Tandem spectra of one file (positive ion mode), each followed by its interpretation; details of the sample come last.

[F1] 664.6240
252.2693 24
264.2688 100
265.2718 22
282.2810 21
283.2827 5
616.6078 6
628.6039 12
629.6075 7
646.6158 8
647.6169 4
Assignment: Tentatively the lipid Cer 42:2;O3 (C42H81NO4, [M+H]+). Confidence 0.59. RT 10.5 min.
Peak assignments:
- 252.2693 C17H34N+
- 264.2688 C18H34N+
- 282.2810 C18H36NO+
- 616.6078 C41H78NO2+
- 628.6039 C42H78NO2+
- 646.6158 C42H80NO3+

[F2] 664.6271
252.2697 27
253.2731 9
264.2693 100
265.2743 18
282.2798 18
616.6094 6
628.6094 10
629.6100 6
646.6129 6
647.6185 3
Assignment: Tentatively the lipid Cer 42:2;O3 (C42H81NO4, [M+H]+). A better scan would help confirm this. Confidence 0.55. RT 10.5 min.
Peak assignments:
- 252.2697 C17H34N+
- 264.2693 C18H34N+
- 282.2798 C18H36NO+
- 616.6094 C41H78NO2+
- 628.6094 C42H78NO2+
- 646.6129 C42H80NO3+

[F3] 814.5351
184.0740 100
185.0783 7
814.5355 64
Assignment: Composition C47H77NO8P+; not identified further. Class: Glycerophospholipids. A better scan would help confirm this. Confidence 0.93. RT 10.6 min.
Peak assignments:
- 184.0740 C5H15NO4P+
- 814.5355 C47H77NO8P+ (precursor)

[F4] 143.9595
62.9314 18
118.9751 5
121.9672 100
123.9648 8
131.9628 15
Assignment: Reads as inorganic or metal-containing ion. A better scan would help confirm this. Confidence 0.78. RT 11.0 min.

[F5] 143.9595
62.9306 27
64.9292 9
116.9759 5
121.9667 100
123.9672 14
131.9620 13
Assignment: Reads as inorganic or metal-containing ion. Confidence 0.80. RT 11.0 min.

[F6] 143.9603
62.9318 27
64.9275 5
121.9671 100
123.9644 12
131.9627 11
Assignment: Reads as inorganic or metal-containing ion. Confidence 0.80. RT 11.5 min.

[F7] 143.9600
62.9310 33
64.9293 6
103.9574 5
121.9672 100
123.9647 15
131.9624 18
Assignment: Reads as inorganic or metal-containing ion. Confidence 0.80. RT 11.6 min.

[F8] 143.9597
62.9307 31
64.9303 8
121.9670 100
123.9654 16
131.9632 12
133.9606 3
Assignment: Reads as inorganic or metal-containing ion. Confidence 0.80. RT 11.7 min.

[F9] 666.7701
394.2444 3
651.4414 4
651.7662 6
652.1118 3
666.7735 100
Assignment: Reads as inorganic or metal-containing ion. A better scan would help confirm this. Confidence 0.76. RT 11.7 min.

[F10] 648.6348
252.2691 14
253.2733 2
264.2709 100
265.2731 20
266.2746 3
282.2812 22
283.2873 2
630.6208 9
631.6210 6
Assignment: Tentatively the lipid Cer 42:2;O2 (C42H81NO3, [M+H]+). Confidence 0.61. RT 11.8 min.
Peak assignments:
- 252.2691 C17H34N+
- 264.2709 C18H34N+
- 282.2812 C18H36NO+
- 630.6208 C42H80NO2+

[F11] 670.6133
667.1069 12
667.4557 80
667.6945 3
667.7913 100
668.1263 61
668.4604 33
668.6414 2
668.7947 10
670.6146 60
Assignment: Composition C42H81NNaO3+; not identified further. Another ion of the same compound would help confirm this. Much of the strong signal is not assigned to this ion. RT 11.8 min.

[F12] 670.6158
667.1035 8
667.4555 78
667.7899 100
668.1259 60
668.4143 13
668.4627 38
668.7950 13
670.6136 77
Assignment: Composition C42H81NNaO3+; not identified further. Another ion of the same compound would help confirm this. Much of the strong signal is not assigned to this ion. RT 11.8 min.

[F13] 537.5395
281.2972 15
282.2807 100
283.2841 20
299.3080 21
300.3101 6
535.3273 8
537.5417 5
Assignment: [M+H]+ of C34H68N2O2; a weak lead is N-[2-(hexadecanoylamino)ethyl]hexadecanamide, CCCCCCCCCCCCCCCC(=O)NCCNC(=O)CCCCCCCCCCCCCCC or something close to it. Class: Fatty Acyls. Confidence 0.68. RT 11.9 min.
Candidates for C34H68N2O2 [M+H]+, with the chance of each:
- N-[2-(hexadecanoylamino)ethyl]hexadecanamide, CCCCCCCCCCCCCCCC(=O)NCCNC(=O)CCCCCCCCCCCCCCC (0.68)
- something else (0.32)
Peak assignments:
- 281.2972 C18H37N2+
- 282.2807 C18H36NO+
- 299.3080 C18H39N2O+
- 537.5417 C34H69N2O2+ (precursor)

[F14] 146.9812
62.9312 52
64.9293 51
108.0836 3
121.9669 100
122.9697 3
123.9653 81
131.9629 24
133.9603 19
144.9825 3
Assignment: Reads as inorganic or metal-containing ion. Confidence 0.80. RT 12.0 min.

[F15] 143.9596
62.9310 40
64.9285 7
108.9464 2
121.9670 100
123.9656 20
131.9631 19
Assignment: Reads as inorganic or metal-containing ion. Confidence 0.80. RT 12.1 min.

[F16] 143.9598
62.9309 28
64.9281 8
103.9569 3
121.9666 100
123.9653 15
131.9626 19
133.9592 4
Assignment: Reads as inorganic or metal-containing ion. Confidence 0.80. RT 12.1 min.

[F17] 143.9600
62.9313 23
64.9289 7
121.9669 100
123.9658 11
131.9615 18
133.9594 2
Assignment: Reads as inorganic or metal-containing ion. Confidence 0.80. RT 12.2 min.

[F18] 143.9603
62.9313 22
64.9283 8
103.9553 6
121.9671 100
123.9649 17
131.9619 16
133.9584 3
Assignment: Reads as inorganic or metal-containing ion. Confidence 0.80. RT 12.2 min.

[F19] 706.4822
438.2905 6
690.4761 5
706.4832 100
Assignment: Ion formula probably C40H69NO7P+. A better scan would help confirm this. RT 12.3 min.

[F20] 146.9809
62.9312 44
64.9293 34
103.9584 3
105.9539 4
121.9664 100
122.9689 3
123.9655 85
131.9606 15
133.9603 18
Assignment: Reads as inorganic or metal-containing ion. Confidence 0.80. RT 12.5 min.

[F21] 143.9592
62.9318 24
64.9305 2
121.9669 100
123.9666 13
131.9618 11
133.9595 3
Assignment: Reads as inorganic or metal-containing ion. Confidence 0.80. RT 12.7 min.

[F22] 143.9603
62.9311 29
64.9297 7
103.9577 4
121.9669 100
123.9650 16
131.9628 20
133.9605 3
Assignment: Reads as inorganic or metal-containing ion. Confidence 0.80. RT 12.7 min.

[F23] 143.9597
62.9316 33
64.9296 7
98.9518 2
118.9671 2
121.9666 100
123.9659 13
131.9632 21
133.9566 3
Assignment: Reads as inorganic or metal-containing ion. Confidence 0.80. RT 12.7 min.

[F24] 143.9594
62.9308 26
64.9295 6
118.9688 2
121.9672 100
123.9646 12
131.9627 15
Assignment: Reads as inorganic or metal-containing ion. Confidence 0.80. RT 12.8 min.

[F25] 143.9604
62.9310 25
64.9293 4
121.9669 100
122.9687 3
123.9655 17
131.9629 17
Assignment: Reads as inorganic or metal-containing ion. Confidence 0.80. RT 13.0 min.

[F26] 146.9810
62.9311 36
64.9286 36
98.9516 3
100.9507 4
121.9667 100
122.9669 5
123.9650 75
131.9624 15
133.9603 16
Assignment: Reads as inorganic or metal-containing ion. Confidence 0.80. RT 13.0 min.

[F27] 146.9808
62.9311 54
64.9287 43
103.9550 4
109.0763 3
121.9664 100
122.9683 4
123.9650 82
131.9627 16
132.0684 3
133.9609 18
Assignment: Reads as inorganic or metal-containing ion. Confidence 0.80. RT 13.0 min.

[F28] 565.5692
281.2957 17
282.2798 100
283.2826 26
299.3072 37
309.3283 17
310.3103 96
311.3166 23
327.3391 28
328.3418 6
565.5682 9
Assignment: [M+H]+ of C36H72N2O2; a weak lead is N-[2-(hexadecanoylamino)ethyl]octadecanamide, CCCCCCCCCCCCCCCCCC(=O)NCCNC(=O)CCCCCCCCCCCCCCC or something close to it. Class: Fatty Acyls. Confidence 0.56. RT 13.1 min.
Candidates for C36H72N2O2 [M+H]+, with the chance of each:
- N-[2-(hexadecanoylamino)ethyl]octadecanamide, CCCCCCCCCCCCCCCCCC(=O)NCCNC(=O)CCCCCCCCCCCCCCC (0.56)
- something else (0.44)
Peak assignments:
- 281.2957 C18H37N2+
- 282.2798 C18H36NO+
- 299.3072 C18H39N2O+
- 309.3283 C20H41N2+
- 310.3103 C20H40NO+
- 327.3391 C20H43N2O+
- 565.5682 C36H73N2O2+ (precursor)

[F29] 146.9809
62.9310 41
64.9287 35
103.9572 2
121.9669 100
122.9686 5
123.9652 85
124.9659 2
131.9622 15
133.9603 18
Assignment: Reads as inorganic or metal-containing ion. Confidence 0.80. RT 13.1 min.

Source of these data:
Source given for the study: food metagenome
Instrument: maXis
Material: food and beverage
Method: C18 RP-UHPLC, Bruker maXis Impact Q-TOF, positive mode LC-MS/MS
Extract: ethanol
Study: Global Foodomics dataset 3500
